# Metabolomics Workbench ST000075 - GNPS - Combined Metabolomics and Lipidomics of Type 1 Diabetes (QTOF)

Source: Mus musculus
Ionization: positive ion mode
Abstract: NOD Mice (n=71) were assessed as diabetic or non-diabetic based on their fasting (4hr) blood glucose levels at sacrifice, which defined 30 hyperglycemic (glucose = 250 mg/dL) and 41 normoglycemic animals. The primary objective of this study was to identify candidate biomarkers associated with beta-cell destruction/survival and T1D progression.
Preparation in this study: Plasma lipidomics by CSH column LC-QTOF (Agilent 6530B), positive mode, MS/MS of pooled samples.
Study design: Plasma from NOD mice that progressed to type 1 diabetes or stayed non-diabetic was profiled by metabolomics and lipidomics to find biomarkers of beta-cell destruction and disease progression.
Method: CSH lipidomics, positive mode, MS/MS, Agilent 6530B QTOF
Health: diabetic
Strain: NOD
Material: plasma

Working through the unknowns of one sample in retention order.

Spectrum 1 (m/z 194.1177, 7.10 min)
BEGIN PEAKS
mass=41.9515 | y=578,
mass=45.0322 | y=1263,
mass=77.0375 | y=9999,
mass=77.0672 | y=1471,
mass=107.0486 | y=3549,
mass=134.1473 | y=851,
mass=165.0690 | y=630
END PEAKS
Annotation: Best ion formula, uncertain: C11H16NO2+.

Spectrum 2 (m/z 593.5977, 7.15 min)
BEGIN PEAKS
mass=133.0866 | y=571,
mass=282.2793 | y=621 | ann=C18H36NO+,
mass=309.3283 | y=3227,
mass=310.3116 | y=9999 | ann=C20H40NO+,
mass=311.3184 | y=732,
mass=327.3359 | y=3515 | ann=C20H43N2O+,
mass=593.5951 | y=1076 | ann=C38H77N2O2+ precursor
END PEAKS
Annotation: [M+H]+ of C38H76N2O2; a weak lead is CCCCCCCCCCCCCCCCCC(=O)NCCNC(=O)CCCCCCCCCCCCCCCCC or something close to it. Class: Fatty Acyls. (p = 0.52).
Chance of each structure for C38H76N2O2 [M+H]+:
  44% CCCCCCCCCCCCCCCCCC(=O)NCCNC(=O)CCCCCCCCCCCCCCCCC
  56% something else

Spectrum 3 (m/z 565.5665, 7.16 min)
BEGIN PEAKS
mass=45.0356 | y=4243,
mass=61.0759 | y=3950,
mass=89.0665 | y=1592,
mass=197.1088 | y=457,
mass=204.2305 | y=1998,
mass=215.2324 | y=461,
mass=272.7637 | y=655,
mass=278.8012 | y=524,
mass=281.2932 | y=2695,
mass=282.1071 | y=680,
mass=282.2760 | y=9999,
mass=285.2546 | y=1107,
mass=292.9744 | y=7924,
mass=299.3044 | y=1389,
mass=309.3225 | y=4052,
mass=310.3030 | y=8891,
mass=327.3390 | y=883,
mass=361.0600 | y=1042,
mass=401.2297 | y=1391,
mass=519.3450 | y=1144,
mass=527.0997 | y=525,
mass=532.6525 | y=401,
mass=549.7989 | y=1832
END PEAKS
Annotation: Best ion formula, uncertain: C36H73N2O2+. This scan alone may not settle the call. Much of the strong signal is not assigned to this ion.

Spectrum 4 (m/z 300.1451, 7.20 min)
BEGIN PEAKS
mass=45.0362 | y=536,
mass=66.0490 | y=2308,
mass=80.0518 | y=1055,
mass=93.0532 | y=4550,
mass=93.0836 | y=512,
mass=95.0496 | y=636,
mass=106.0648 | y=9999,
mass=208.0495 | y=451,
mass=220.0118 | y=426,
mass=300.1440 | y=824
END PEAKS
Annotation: Fragments with one fitting formula: 106.0648 C7H8N+, 95.0496 C6H7O+.

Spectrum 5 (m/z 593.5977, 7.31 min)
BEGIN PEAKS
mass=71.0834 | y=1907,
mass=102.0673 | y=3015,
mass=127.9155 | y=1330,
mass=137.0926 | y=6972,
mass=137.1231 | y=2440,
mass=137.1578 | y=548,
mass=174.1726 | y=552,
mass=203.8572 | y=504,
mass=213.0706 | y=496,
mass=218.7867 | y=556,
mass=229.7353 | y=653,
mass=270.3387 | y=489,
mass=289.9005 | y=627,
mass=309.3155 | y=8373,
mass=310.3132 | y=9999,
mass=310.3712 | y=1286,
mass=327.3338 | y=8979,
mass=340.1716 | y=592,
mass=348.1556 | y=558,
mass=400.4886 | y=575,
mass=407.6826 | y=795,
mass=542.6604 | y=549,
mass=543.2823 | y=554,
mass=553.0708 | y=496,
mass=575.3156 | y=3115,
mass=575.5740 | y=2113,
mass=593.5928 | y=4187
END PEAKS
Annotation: Likely formula C38H76N2O2 ([M+H]+, ion C38H77N2O2+).

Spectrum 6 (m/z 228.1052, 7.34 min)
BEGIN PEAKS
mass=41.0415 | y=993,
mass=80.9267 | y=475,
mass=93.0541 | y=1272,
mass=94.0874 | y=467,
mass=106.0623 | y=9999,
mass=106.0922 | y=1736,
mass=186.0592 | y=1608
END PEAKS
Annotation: Best ion formula, uncertain: C11H18NO2S+. This spectrum alone may not be enough to confirm it. Much of the strong signal is not assigned to this ion.

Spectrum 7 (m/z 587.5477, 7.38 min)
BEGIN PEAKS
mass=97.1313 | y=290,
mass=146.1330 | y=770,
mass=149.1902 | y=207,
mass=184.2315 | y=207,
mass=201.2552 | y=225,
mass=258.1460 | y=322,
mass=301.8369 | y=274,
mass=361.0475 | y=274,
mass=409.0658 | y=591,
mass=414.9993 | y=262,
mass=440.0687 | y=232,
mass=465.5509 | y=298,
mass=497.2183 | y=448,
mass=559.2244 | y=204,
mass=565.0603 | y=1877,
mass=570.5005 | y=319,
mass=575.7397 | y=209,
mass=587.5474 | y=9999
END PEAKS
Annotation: Best ion formula, uncertain: C36H72N2NaO2+. Another ion of the same compound would help confirm this.

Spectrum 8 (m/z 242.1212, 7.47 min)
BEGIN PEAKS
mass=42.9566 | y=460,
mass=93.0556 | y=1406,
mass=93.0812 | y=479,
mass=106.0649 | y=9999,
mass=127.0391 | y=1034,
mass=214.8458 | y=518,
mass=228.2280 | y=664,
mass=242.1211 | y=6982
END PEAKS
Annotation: Ranked ion formulas (unconfirmed): C12H20NO2S+ (score 0.15, explains 40%). Fragments with one fitting formula: 106.0649 C7H8N+.

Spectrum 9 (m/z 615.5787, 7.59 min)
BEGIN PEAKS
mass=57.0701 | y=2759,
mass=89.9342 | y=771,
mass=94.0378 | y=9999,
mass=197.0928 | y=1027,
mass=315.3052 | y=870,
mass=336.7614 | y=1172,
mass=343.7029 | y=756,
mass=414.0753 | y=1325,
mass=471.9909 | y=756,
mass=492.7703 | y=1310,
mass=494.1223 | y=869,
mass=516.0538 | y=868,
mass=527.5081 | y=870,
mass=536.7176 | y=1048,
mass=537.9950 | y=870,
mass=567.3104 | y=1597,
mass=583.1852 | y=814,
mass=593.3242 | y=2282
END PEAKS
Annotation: Best ion formula, uncertain: C38H76N2NaO2+. Another ion of the same compound would help confirm this.

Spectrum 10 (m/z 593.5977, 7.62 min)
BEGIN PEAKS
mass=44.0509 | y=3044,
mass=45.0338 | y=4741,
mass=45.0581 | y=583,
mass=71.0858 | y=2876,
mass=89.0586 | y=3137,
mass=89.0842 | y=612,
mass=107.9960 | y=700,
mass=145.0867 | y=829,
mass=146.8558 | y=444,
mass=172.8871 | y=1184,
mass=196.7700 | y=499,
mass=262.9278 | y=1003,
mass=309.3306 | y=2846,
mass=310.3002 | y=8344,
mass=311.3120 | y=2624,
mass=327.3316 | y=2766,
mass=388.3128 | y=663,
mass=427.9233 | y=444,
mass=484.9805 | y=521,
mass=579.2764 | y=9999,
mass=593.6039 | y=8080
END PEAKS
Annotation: Fragments with one fitting formula: 71.0858 C5H11+, 45.0338 C2H5O+.

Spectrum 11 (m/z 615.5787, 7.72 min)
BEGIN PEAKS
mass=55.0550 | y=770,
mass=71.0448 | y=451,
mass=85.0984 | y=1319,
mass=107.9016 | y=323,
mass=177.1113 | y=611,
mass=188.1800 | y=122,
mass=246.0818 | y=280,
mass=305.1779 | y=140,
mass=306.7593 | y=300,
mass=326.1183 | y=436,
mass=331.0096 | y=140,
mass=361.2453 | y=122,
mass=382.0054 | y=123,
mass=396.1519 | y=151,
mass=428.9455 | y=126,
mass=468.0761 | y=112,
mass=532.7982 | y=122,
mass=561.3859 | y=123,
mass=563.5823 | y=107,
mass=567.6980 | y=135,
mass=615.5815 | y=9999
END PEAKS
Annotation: Best ion formula, uncertain: C38H76N2NaO2+. Another ion of the same compound would help confirm this.

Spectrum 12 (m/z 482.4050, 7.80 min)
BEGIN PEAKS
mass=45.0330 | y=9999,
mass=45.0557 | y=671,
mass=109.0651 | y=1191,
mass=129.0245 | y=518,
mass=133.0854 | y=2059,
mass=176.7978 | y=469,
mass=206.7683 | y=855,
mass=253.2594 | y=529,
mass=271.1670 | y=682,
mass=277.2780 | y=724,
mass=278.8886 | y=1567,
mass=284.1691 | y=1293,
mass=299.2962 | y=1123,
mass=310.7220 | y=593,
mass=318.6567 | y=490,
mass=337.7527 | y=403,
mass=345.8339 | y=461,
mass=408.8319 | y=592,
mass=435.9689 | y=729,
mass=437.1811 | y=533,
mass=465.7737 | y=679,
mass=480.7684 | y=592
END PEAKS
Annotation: Fragments with one fitting formula: 109.0651 C7H9O+, 45.0330 C2H5O+.

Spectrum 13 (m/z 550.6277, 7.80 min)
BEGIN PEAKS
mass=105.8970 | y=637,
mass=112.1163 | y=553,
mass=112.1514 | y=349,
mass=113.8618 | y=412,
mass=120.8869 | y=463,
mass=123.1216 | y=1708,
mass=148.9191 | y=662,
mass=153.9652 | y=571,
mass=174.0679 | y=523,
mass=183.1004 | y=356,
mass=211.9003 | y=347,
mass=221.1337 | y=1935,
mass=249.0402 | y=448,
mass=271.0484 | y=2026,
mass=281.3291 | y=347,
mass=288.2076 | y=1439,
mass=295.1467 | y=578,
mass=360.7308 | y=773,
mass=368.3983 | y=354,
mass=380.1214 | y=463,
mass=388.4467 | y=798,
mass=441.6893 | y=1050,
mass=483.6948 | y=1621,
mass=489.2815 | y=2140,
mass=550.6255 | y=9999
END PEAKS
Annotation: Best ion formula, uncertain: C38H80N+.

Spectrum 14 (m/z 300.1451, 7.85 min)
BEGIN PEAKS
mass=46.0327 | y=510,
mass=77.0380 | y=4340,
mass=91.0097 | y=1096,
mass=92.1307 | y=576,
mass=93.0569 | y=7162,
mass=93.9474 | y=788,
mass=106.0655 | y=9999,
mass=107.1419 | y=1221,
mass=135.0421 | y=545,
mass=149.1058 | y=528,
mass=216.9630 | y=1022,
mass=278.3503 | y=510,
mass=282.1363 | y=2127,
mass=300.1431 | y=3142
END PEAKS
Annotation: Ranked ion formulas (unconfirmed): C14H22NO6+ (score 0.64, explains 46%). If right, neutral C14H21NO6, [M+H]+. If C14H22NO6+: fragments: 106.0655 C7H8N+, 77.0380 C6H5+.

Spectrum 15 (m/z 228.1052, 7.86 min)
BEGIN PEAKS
mass=41.0371 | y=5078,
mass=53.9838 | y=1022,
mass=67.0503 | y=2097,
mass=77.0381 | y=4694 | ann=C6H5+,
mass=77.0699 | y=505,
mass=93.0589 | y=2195,
mass=106.0654 | y=9999 | ann=C7H8N+,
mass=106.0944 | y=1290,
mass=228.1015 | y=1288
END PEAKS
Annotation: Likely formula C11H17NO2S ([M+H]+, ion C11H18NO2S+). (p = 0.79)

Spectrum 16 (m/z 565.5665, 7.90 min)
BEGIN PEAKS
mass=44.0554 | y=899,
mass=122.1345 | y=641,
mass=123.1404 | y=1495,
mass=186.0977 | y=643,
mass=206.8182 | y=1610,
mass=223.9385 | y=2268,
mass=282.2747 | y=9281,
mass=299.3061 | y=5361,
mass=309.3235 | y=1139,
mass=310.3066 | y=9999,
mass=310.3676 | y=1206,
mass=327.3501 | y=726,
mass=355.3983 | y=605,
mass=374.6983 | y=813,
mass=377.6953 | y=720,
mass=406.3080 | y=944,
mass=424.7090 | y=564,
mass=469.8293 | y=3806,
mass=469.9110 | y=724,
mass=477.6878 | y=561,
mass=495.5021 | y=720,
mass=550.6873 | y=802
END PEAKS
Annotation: Best ion formula, uncertain: C36H73N2O2+. Much of the strong signal is not assigned to this ion.

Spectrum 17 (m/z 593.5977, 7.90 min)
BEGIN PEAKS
mass=57.0711 | y=2024,
mass=64.0309 | y=426,
mass=71.9952 | y=410,
mass=91.9050 | y=410,
mass=122.0266 | y=410,
mass=177.9534 | y=1023,
mass=200.9010 | y=477,
mass=201.8305 | y=426,
mass=216.9264 | y=494,
mass=228.1720 | y=480,
mass=285.1187 | y=691,
mass=306.3430 | y=625,
mass=309.3355 | y=819,
mass=310.3102 | y=9999 | ann=C20H40NO+,
mass=322.7638 | y=620,
mass=327.3308 | y=2871,
mass=365.2497 | y=424,
mass=366.8563 | y=426,
mass=405.9453 | y=1031,
mass=457.0760 | y=494,
mass=479.6860 | y=824,
mass=537.9681 | y=478,
mass=553.3308 | y=682,
mass=574.4155 | y=1125
END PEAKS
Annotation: [M+H]+ of C38H76N2O2; a weak lead is CCCCCCCCCCCCCCCCCC(=O)NCCNC(=O)CCCCCCCCCCCCCCCCC or something close to it. (p = 0.56).
Chance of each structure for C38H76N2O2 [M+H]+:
  56% CCCCCCCCCCCCCCCCCC(=O)NCCNC(=O)CCCCCCCCCCCCCCCCC
  12% CC(C)CCCCCCCCCCCCCCC(=O)NCCNC(=O)CCCCCCCCCCCCCCC(C)C
  32% something else

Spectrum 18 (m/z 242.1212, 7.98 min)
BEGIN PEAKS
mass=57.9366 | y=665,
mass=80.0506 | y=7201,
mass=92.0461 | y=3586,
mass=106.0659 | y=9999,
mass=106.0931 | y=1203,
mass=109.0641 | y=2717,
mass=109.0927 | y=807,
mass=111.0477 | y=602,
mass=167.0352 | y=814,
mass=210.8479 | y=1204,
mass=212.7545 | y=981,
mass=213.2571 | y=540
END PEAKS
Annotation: Best ion formula, uncertain: C12H20NO2S+. This scan alone may not settle the call.

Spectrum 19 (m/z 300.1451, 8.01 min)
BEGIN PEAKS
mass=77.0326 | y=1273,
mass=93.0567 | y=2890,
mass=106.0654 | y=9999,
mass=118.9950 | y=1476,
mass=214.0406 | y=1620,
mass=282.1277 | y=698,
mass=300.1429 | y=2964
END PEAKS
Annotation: Ranked ion formulas (unconfirmed): C14H22NO6+ (score 0.12, explains 39%). Fragments with one fitting formula: 106.0654 C7H8N+.
